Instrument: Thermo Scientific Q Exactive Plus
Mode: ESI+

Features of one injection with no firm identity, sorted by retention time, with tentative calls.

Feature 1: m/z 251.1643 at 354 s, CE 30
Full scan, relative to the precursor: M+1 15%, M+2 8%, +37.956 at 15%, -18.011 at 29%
* 59.0497	57 "C3H7O+"
* 81.0701	36 "C6H9+"
* 91.0542	19 "C7H7+"
* 93.0697	23 "C7H9+"
* 95.0855	29 "C7H11+"
* 98.9842	100
* 105.0701	30 "C8H9+"
* 107.0857	36 "C8H11+"
* 109.1012	19 "C8H13+"
* 119.0856	27 "C9H11+"
* 133.1011	28
* 145.1011	27 "C11H13+"
* 187.1475	19 "C14H19+ (CH2O2 + H2O lost)"
* 205.1588	29 "C14H21O+ (CH2O2 lost)"
* 207.1376	20 "C13H19O2+ (C2H4O lost)"
* 215.1427	19 "C15H19O+ (2 H2O lost)"
* 233.1540	40 "C15H21O2+ (H2O lost)"
* 251.1640	69 "precursor"
-> Composition C15H23O3+; not identified further. (p = 1.00)

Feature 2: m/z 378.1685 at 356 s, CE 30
* 57.0340	8 "C3H5O+"
* 69.0340	14 "C4H5O+"
* 70.0656	66 "C4H8N+"
* 86.0965	24 "C5H12N+"
* 88.0395	10 "C3H6NO2+"
* 99.0439	10 "C5H7O2+"
* 104.0528	9 "C4H10NS+"
* 116.0706	24 "C5H10NO2+"
* 120.0807	23 "C8H10N+"
* 150.0585	19 "C5H12NO2S+"
* 173.0901	10
* 185.0920	26 "C8H13N2O3+"
* 201.1233	56 "C9H17N2O3+"
* 213.0871	14 "C9H13N2O4+"
* 229.1184	20 "C10H17N2O4+"
* 243.0881	41
* 244.0909	100 "C13H14N3S+"
* 263.1399	16 "C14H19N2O3+"
-> Tentatively Leu-Asp-Met, CSCCC(NC(=O)C(CC(=O)O)NC(=O)C(N)CC(C)C)C(=O)O or a related isomer (C15H27N3O6S, [M+H]+). A better scan would help confirm this. (p = 0.52) The spectrum may be mixed.

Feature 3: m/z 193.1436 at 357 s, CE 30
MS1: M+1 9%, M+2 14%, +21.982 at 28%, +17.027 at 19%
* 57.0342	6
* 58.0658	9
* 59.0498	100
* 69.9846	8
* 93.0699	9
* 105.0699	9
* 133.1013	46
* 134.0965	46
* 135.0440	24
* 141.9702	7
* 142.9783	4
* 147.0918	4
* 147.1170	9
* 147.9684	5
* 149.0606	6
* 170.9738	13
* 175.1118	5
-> Ion formula probably C9H21O4+. Some main peaks are unassigned, so the spectrum may be mixed.
